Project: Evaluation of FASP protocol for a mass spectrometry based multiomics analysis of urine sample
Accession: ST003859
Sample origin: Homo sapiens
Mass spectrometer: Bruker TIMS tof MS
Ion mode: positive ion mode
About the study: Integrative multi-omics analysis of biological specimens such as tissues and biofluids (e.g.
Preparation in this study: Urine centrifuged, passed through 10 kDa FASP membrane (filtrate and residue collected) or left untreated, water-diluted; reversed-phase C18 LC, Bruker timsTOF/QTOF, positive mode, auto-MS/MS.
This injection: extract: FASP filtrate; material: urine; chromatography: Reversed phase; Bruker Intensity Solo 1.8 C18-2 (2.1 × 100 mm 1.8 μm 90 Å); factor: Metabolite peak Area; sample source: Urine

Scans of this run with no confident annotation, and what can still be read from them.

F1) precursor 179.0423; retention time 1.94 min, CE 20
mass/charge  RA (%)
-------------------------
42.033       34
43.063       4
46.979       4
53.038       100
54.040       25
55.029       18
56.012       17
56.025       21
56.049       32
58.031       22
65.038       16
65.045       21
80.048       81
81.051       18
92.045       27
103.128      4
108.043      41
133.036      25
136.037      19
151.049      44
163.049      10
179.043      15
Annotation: C8H7N2O3+; most likely C8H6N2O3 as [M+H]+. No structure assigned. A better scan would help confirm this.
Annotated peaks: 42.033 = C2H4N+; 53.038 = C4H5+; 55.029 = C2H3N2+; 56.012 = C2H2NO+; 65.038 = C5H5+; 80.048 = C5H6N+; 108.043 = C6H6NO+; 136.037 = C7H6NO2+; 151.049 = C7H7N2O2+; 179.043 = C8H7N2O3+ (precursor)
Structure candidates for C8H6N2O3 [M+H]+, most likely first: 5-(2-furanylmethylidene)imidazolidine-2,4-dione, O=C1NC(=O)C(=Cc2ccco2)N1 0.09; 6-methyl-5H-pyrrolo[3,4-c]pyridine-1,3,4-trione, Cc1cc2c(c(=O)[nH]1)C(=O)NC2=O 0.03; not listed 0.88

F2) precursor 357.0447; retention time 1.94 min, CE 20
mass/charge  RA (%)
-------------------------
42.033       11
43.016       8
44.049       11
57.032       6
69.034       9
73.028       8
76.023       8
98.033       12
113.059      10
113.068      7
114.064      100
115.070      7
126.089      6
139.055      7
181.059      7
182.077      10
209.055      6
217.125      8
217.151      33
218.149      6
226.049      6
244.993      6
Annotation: By mass alone: 73.028 C3H5O2+, 57.032 C3H5O+, 44.049 C2H6N+, 43.016 C2H3O+, 42.033 C2H4N+.

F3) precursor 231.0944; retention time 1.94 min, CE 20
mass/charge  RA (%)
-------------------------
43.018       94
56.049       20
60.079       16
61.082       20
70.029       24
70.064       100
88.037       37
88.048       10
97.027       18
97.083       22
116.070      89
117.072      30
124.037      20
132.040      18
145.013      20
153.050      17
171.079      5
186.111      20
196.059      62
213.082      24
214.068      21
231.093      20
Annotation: Losses from the precursor: NH3 to 214.068, H2O to 213.082, H2O + NH3 to 196.059. Ranked ion formulas (unconfirmed): C9H15N2O5+ 0.74. Top candidate: [M+H]+ of C9H14N2O5. If C9H15N2O5+: assigned ions: 214.068 C9H12NO5+, 196.059 C9H10NO4+, 153.050 C3H9N2O5+, 145.013 C5H5O5+, 124.037 C6H6NO2+, 116.070 C5H10NO2+, 97.027 C5H5O2+, 70.064 C4H8N+, 70.029 C3H4NO+, 60.079 C3H10N+, 56.049 C3H6N+, 43.018 C2H3O+.

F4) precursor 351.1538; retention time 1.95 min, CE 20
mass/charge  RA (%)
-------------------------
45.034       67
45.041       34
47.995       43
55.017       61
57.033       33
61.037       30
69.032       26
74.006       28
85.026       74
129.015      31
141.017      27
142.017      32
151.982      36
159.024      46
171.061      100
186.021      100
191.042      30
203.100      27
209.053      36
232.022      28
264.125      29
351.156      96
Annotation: By mass alone: 57.033 C3H5O+, 55.017 C3H3O+, 45.034 C2H5O+.

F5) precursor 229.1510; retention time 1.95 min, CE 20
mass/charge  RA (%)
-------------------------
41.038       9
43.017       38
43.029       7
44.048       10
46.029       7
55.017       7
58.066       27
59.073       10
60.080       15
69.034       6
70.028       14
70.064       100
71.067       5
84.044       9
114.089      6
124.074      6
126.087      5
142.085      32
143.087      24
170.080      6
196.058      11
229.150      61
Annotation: By mass alone: 70.064 C4H8N+, 70.028 C3H4NO+, 60.080 C3H10N+, 58.066 C3H8N+, 44.048 C2H6N+. Often a marker: 70.064 (proline immonium); isomers are possible. Ranked ion formulas (unconfirmed): C11H21N2O3+ 0.18.

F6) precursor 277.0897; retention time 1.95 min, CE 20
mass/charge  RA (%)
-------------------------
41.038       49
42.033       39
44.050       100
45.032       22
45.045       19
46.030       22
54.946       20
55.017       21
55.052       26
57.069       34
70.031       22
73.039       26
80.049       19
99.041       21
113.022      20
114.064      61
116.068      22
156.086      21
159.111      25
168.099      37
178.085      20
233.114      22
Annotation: By mass alone: 116.068 C5H10NO2+, 73.039 C2H5N2O+, 57.069 C4H9+, 55.017 C3H3O+, 45.032 C2H5O+, 44.050 C2H6N+, 42.033 C2H4N+, 41.038 C3H5+.

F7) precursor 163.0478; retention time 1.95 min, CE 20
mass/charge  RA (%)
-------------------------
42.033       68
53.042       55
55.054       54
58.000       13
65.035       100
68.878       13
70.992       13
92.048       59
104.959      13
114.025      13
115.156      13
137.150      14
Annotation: Ranked ion formulas (unconfirmed): C8H7N2O2+ 0.59. Top candidate: [M+H]+ of C8H6N2O2. If C8H7N2O2+: peaks explained: 92.048 C6H6N+, 42.033 C2H4N+.

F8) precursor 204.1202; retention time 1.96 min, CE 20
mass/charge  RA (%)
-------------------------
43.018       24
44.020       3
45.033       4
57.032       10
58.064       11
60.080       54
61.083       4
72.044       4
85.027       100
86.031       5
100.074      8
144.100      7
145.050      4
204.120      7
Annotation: [M]+ of C9H18NO4; a weak lead is Acetylcarnitine, CC(=O)OC(CC(=O)O)C[N+](C)(C)C or something close to it. Class: Fatty Acyls.
Annotated peaks: 43.018 = C2H3O+; 45.033 = C2H5O+; 57.032 = C3H5O+; 58.064 = C3H8N+; 60.080 = C3H10N+; 72.044 = C3H6NO+; 85.027 = C4H5O2+; 100.074 = C5H10NO+; 144.100 = C7H14NO2+; 204.120 = C9H18NO4+ (precursor)
Structure candidates for C9H18NO4 [M+H]+, most likely first: Acetylcarnitine, CC(=O)OC(CC(=O)O)C[N+](C)(C)C 0.30; not listed 0.70

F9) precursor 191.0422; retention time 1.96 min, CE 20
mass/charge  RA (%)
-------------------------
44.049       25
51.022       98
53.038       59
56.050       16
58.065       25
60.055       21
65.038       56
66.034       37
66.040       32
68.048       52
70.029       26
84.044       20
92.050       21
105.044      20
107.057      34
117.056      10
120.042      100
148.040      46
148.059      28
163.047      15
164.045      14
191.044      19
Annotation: Ion formula probably C9H7N2O3+. A better scan would help confirm this.
Annotated peaks: 51.022 = C4H3+; 65.038 = C5H5+; 66.034 = C4H4N+; 70.029 = C3H4NO+; 92.050 = C6H6N+; 105.044 = C6H5N2+; 120.042 = C7H6NO+; 148.040 = C8H6NO2+; 191.044 = C9H7N2O3+ (precursor)

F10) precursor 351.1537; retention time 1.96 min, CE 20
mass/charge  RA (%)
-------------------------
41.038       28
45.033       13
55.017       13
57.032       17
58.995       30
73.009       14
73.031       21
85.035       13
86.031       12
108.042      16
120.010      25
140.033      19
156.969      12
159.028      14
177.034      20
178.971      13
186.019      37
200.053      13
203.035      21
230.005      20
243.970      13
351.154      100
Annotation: By mass alone: 57.032 C3H5O+, 55.017 C3H3O+, 45.033 C2H5O+, 41.038 C3H5+.

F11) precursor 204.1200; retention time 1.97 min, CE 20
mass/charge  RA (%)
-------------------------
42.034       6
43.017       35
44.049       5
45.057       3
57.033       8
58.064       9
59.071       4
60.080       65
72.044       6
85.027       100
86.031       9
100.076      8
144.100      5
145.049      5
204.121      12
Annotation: [M]+ of C9H18NO4; a weak lead is Acetylcarnitine, CC(=O)OC(CC(=O)O)C[N+](C)(C)C or something close to it. Class: Fatty Acyls.
Annotated peaks: 42.034 = C2H4N+; 43.017 = C2H3O+; 44.049 = C2H6N+; 57.033 = C3H5O+; 58.064 = C3H8N+; 60.080 = C3H10N+; 72.044 = C3H6NO+; 85.027 = C4H5O2+; 100.076 = C5H10NO+; 144.100 = C7H14NO2+; 145.049 = C6H9O4+; 204.121 = C9H18NO4+ (precursor)
Structure candidates for C9H18NO4 [M+H]+, most likely first: Acetylcarnitine, CC(=O)OC(CC(=O)O)C[N+](C)(C)C 0.30; not listed 0.70

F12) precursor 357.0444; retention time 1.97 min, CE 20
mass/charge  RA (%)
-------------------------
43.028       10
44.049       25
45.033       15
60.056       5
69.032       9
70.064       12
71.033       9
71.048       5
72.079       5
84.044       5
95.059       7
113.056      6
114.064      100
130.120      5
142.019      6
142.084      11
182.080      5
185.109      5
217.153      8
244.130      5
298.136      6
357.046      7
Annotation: By mass alone: 72.079 C4H10N+, 70.064 C4H8N+, 45.033 C2H5O+, 44.049 C2H6N+.

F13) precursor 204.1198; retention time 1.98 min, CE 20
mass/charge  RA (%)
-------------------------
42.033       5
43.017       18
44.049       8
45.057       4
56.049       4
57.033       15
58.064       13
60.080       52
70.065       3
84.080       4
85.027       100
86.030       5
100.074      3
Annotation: [M]+ of C9H18NO4; a weak lead is Acetylcarnitine, CC(=O)OC(CC(=O)O)C[N+](C)(C)C or something close to it. Class: Fatty Acyls.
Annotated peaks: 42.033 = C2H4N+; 43.017 = C2H3O+; 44.049 = C2H6N+; 57.033 = C3H5O+; 58.064 = C3H8N+; 60.080 = C3H10N+; 85.027 = C4H5O2+
Structure candidates for C9H18NO4 [M+H]+, most likely first: Acetylcarnitine, CC(=O)OC(CC(=O)O)C[N+](C)(C)C 0.30; not listed 0.70

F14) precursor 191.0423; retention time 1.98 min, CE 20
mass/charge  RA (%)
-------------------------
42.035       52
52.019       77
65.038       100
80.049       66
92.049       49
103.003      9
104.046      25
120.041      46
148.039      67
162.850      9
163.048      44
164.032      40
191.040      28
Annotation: Ion formula probably C9H7N2O3+. Another ion of the same compound would help confirm this.
Annotated peaks: 52.019 = C3H2N+; 65.038 = C5H5+; 92.049 = C6H6N+; 148.039 = C8H6NO2+; 163.048 = C8H7N2O2+; 164.032 = C8H6NO3+

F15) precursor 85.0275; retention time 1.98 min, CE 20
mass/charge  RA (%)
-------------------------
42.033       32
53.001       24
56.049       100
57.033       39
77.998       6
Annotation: Ion formula probably C4H5O2+. May be an in-source fragment. Much of the strong signal is not assigned to this ion.

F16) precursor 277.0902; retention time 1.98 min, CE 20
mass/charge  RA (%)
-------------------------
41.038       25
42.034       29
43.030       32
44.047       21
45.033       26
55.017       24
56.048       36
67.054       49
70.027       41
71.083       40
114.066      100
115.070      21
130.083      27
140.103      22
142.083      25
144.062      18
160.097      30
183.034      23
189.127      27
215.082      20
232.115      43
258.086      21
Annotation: By mass alone: 71.083 C5H11+, 70.027 C3H4NO+, 56.048 C3H6N+, 55.017 C3H3O+, 45.033 C2H5O+, 42.034 C2H4N+, 41.038 C3H5+.

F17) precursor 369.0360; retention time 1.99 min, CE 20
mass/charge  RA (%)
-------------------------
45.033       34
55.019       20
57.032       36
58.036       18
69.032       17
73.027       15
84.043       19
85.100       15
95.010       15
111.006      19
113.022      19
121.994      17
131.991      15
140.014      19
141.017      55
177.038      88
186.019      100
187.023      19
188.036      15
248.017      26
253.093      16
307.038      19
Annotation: By mass alone: 85.100 C6H13+, 73.027 C3H5O2+, 57.032 C3H5O+, 55.019 C3H3O+, 45.033 C2H5O+. Ranked ion formulas (unconfirmed): C14H13N2O8S+ 0.34.

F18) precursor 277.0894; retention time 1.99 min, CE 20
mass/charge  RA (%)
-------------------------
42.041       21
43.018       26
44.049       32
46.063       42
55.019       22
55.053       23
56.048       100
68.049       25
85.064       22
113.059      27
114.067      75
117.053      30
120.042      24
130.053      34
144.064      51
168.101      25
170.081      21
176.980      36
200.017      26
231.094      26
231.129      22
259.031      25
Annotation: By mass alone: 117.053 C5H9O3+, 56.048 C3H6N+, 55.053 C4H7+, 55.019 C3H3O+, 46.063 C2H8N+, 44.049 C2H6N+, 43.018 C2H3O+.

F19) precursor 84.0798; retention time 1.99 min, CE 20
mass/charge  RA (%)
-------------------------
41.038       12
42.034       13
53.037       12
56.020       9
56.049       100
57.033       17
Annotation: Ion formula C5H10N+; adduct and structure open. A better scan would help confirm this.
Annotated peaks: 41.038 = C3H5+; 42.034 = C2H4N+; 53.037 = C4H5+; 56.049 = C3H6N+

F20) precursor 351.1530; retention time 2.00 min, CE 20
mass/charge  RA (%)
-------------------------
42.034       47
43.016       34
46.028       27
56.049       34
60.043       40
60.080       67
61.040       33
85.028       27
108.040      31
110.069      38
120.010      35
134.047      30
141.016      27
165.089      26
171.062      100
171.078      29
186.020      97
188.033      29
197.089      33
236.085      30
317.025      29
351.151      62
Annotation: By mass alone: 60.080 C3H10N+, 60.043 C2H6NO+, 56.049 C3H6N+, 43.016 C2H3O+, 42.034 C2H4N+. The spectrum may be mixed.

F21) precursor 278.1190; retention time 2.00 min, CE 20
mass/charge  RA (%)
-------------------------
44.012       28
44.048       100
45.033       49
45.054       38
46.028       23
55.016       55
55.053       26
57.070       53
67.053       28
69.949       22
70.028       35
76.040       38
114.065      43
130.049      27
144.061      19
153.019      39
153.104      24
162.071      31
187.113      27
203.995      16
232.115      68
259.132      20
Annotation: Ion formula probably C11H20NO7+. A better scan would help confirm this.
Annotated peaks: 44.012 = CH2NO+; 44.048 = C2H6N+; 45.033 = C2H5O+; 46.028 = CH4NO+; 55.016 = C3H3O+; 55.053 = C4H7+; 57.070 = C4H9+; 67.053 = C5H7+; 70.028 = C3H4NO+; 76.040 = C2H6NO2+; 130.049 = C5H8NO3+; 232.115 = C10H18NO5+
Structure candidates for C11H19NO7 [M+H]+, most likely first: O=C(CN1CCCC1C(=O)O)C(O)C(O)C(O)CO 0.15; not listed 0.85

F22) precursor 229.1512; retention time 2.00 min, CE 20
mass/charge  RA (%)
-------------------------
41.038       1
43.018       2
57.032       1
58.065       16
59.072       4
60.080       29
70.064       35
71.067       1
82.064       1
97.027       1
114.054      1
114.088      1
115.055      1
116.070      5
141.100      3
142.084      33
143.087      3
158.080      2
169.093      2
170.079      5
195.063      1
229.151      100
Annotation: [M]+ of C11H21N2O3; best candidate, uncertain: Tmap, CC(C(=O)N1CCCC1C(=O)[O-])[N+](C)(C)C.
Annotated peaks: 43.018 = C2H3O+; 58.065 = C3H8N+; 60.080 = C3H10N+; 70.064 = C4H8N+; 82.064 = C5H8N+; 116.070 = C5H10NO2+; 141.100 = C7H13N2O+; 142.084 = C7H12NO2+; 158.080 = C7H12NO3+; 170.079 = C8H12NO3+; 229.151 = C11H21N2O3+ (precursor)
Structure candidates for C11H20N2O3 [M]+, most likely first: Tmap, CC(C(=O)N1CCCC1C(=O)[O-])[N+](C)(C)C 0.68; not listed 0.32
